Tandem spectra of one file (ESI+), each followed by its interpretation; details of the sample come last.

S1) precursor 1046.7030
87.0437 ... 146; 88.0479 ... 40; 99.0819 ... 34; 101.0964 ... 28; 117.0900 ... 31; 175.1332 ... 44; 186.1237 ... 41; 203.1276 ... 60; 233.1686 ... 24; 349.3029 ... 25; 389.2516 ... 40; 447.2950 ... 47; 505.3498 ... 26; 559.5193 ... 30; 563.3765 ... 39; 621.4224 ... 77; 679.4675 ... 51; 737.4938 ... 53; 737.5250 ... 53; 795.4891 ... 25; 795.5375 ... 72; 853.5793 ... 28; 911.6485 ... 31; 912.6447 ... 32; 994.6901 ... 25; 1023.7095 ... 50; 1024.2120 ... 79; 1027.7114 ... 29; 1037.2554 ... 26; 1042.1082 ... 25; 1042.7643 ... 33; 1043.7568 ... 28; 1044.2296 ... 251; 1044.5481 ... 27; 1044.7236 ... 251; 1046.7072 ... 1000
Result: Fragments with one fitting formula: 101.0964 C6H13O+, 87.0437 C4H7O2+. It comes off at 10.5 min.

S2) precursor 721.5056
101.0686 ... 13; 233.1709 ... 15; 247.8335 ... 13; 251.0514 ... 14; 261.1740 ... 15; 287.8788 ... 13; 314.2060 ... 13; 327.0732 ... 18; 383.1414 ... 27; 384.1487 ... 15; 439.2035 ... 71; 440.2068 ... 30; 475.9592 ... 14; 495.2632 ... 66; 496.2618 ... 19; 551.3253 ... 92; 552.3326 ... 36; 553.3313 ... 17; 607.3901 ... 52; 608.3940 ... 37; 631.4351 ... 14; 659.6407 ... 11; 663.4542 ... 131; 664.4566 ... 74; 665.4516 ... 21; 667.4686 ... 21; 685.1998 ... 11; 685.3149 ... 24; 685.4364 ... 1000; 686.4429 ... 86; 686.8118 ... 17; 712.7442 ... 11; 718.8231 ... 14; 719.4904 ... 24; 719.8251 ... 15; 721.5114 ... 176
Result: Best ion formula, uncertain: C44H70N2O4P+. This ion alone may not settle the call. Some main peaks are unassigned, so the spectrum may be mixed. It comes off at 10.3 min.

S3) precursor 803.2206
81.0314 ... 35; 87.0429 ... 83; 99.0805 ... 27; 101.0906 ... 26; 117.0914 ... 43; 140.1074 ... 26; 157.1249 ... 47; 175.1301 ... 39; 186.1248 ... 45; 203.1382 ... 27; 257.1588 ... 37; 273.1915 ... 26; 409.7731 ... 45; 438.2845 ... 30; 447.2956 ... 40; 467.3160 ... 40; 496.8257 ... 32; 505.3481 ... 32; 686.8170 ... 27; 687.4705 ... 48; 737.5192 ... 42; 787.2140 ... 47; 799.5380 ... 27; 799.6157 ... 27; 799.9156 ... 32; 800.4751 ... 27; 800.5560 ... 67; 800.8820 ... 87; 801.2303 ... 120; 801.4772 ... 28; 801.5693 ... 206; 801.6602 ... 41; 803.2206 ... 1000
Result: Fragments with one fitting formula: 117.0914 C6H13O2+, 99.0805 C6H11O+. It comes off at 10.3 min.

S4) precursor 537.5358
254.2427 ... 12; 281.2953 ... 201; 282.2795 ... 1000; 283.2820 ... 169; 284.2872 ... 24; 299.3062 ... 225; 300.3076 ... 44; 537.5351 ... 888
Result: Tentatively N-[2-(hexadecanoylamino)ethyl]hexadecanamide, CCCCCCCCCCCCCCCC(=O)NCCNC(=O)CCCCCCCCCCCCCCC or a related isomer (C34H68N2O2, [M+H]+). Class: Fatty Acyls. It comes off at 10.5 min.
Peak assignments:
281.2953 C18H37N2+
282.2795 C18H36NO+
299.3062 C18H39N2O+
537.5351 C34H69N2O2+ precursor
Structure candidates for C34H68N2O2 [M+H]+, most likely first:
N-[2-(hexadecanoylamino)ethyl]hexadecanamide, CCCCCCCCCCCCCCCC(=O)NCCNC(=O)CCCCCCCCCCCCCCC (68%)
not listed (32%)

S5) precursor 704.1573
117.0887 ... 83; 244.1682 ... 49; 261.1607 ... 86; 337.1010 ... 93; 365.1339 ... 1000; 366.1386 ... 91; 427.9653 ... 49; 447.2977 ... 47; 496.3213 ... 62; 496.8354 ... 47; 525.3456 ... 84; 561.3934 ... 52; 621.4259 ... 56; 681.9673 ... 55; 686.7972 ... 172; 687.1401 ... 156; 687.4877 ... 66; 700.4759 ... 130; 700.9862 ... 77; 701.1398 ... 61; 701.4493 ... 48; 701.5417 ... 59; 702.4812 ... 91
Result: Ranked ion formulas (unconfirmed): C27H31FN3O18+ (score 0.98, explains 37%). The first would be C27H30FN3O18 as [M+H]+. Assuming C27H31FN3O18+: main product ions: 261.1607 C12H22FN2O3+, 244.1682 C16H22NO+. It comes off at 10.4 min.

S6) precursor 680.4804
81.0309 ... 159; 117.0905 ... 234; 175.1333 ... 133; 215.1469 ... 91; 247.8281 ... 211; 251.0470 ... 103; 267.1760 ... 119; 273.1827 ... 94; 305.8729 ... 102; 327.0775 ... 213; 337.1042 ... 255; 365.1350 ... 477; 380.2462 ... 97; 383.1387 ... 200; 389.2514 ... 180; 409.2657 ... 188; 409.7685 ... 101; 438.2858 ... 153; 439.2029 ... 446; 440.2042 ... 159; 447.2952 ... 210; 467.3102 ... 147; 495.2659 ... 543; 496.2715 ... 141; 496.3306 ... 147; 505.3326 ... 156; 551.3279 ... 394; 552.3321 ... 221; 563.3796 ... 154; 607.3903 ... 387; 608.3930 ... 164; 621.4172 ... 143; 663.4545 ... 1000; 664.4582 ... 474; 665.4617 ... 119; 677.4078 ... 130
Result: [M+NH4]+ of C42H63O4P, probably Tris(2,4-di-tert-butylphenyl)phosphate, CC(C)(C)c1ccc(OP(=O)(Oc2ccc(C(C)(C)C)cc2C(C)(C)C)Oc2ccc(C(C)(C)C)cc2C(C)(C)C)c(C(C)(C)C)c1. Class: Organic phosphoric acids and derivatives. A better scan would help confirm this. It comes off at 10.3 min.
Peak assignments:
251.0470 C12H12O4P+
327.0775 C18H16O4P+
383.1387 C22H24O4P+
439.2029 C26H32O4P+
495.2659 C30H40O4P+
505.3326 C29H48NO4P+•
551.3279 C34H48O4P+
607.3903 C38H56O4P+ loss of C4H11N
663.4545 C42H64O4P+ loss of NH3
Structure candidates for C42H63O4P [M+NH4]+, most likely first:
Tris(2,4-di-tert-butylphenyl)phosphate, CC(C)(C)c1ccc(OP(=O)(Oc2ccc(C(C)(C)C)cc2C(C)(C)C)Oc2ccc(C(C)(C)C)cc2C(C)(C)C)c(C(C)(C)C)c1 (73%)
not listed (27%)

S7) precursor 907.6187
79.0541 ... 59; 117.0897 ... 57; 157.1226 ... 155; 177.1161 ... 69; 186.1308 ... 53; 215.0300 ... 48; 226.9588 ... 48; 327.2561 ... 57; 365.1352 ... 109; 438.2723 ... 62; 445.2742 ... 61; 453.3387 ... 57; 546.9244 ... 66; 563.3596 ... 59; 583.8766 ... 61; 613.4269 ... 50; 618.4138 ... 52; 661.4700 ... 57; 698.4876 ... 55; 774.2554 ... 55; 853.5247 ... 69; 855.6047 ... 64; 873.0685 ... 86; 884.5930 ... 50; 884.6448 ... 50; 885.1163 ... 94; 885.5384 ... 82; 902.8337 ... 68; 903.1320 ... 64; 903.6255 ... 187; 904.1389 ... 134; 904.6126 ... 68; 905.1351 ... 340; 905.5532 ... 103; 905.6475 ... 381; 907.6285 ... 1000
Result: Fragments with one fitting formula: 157.1226 C9H17O2+, 79.0541 C6H7+. It comes off at 10.2 min.

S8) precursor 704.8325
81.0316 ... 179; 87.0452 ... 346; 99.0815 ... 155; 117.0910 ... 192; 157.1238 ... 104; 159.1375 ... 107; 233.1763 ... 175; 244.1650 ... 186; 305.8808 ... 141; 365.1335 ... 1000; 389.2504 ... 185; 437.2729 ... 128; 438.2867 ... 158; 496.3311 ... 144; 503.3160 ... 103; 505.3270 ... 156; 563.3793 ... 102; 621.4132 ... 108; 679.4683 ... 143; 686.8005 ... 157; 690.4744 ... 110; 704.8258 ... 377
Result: Fragments with one fitting formula: 159.1375 C9H19O2+, 117.0910 C6H13O2+. It comes off at 10.5 min.

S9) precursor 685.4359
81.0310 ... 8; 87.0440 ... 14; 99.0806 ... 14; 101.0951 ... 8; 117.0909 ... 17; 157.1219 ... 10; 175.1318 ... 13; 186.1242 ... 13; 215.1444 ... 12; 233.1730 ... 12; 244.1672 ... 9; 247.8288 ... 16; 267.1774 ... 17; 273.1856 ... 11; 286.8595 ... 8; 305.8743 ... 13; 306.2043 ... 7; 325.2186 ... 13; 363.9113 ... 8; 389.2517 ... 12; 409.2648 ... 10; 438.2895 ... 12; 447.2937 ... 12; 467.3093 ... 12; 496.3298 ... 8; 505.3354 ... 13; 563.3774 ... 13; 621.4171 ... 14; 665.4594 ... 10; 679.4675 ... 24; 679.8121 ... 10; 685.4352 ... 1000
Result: Best ion formula, uncertain: C42H63NaO4P+. This ion alone may not settle the call. It comes off at 10.3 min.

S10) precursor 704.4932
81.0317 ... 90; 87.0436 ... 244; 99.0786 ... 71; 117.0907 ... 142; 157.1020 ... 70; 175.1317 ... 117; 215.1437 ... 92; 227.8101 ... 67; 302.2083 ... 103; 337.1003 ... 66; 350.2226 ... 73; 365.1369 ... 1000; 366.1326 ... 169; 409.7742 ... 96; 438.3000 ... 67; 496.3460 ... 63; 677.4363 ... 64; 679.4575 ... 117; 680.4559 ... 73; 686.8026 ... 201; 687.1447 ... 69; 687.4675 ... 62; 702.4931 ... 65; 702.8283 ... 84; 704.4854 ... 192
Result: Fragments with one fitting formula: 117.0907 C6H13O2+, 87.0436 C4H7O2+. It comes off at 10.4 min.

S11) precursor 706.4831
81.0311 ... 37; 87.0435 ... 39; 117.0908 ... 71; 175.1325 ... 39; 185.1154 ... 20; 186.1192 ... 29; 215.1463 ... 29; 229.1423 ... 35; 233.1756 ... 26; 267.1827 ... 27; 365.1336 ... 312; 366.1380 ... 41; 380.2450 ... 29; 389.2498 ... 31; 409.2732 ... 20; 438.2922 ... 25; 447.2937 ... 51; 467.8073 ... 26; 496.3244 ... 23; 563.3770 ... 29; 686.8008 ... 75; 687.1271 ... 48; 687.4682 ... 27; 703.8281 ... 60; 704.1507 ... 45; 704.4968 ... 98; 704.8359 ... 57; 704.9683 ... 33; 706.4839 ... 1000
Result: Fragments with one fitting formula: 117.0908 C6H13O2+, 87.0435 C4H7O2+. It comes off at 10.4 min.

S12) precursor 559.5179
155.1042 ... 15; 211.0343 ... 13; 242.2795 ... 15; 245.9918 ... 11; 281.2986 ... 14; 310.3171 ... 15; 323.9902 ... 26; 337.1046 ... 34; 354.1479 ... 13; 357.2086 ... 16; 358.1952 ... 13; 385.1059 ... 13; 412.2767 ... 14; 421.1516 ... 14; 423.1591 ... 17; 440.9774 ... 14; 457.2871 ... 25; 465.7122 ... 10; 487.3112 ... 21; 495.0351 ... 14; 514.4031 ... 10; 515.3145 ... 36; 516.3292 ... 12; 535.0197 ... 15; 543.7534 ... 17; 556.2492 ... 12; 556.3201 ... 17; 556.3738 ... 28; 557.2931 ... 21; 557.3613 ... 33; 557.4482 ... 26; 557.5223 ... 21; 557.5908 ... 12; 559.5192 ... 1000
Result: The ion is C34H68N2NaO2+. This ion alone may not settle the call. It comes off at 10.4 min.

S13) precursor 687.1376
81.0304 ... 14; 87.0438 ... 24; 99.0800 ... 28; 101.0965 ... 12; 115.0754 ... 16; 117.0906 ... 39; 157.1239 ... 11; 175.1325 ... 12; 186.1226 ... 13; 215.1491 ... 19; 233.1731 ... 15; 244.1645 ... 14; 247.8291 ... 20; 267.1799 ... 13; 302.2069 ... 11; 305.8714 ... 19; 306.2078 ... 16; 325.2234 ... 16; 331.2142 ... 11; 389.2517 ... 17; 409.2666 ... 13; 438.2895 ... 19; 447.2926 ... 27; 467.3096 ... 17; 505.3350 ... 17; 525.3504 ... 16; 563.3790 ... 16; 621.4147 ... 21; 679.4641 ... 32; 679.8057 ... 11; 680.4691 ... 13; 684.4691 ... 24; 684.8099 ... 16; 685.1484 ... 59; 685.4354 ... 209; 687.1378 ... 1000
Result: Fragments with one fitting formula: 117.0906 C6H13O2+, 115.0754 C6H11O2+, 101.0965 C6H13O+, 99.0800 C6H11O+, 87.0438 C4H7O2+. It comes off at 10.2 min.

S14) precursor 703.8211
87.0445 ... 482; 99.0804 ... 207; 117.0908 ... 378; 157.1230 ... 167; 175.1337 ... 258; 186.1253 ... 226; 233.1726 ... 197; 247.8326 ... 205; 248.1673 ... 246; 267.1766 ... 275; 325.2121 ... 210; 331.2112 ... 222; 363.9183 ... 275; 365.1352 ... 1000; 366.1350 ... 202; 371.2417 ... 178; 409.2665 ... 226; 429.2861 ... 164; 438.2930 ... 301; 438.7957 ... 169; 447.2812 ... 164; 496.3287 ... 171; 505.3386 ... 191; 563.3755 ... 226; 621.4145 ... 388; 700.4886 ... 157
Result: Fragments with one fitting formula: 117.0908 C6H13O2+, 99.0804 C6H11O+, 87.0445 C4H7O2+. It comes off at 10.5 min.

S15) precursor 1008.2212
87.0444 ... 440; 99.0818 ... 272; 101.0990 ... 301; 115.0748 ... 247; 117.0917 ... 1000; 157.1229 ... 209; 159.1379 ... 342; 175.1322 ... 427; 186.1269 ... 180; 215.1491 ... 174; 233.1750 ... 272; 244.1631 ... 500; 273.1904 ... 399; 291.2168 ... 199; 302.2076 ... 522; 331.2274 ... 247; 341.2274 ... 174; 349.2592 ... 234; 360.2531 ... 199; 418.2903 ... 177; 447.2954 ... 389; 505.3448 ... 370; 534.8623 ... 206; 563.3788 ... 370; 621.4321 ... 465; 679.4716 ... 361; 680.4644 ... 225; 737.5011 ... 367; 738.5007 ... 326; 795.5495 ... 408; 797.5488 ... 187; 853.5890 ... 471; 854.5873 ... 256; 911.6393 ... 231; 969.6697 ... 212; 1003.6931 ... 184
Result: Fragments with one fitting formula: 159.1379 C9H19O2+, 115.0748 C6H11O2+, 87.0444 C4H7O2+. It comes off at 10.3 min.

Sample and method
Source: Homo sapiens
Mass spectrometer: maXis
This injection: material: feces
Study: Danone fermentation study
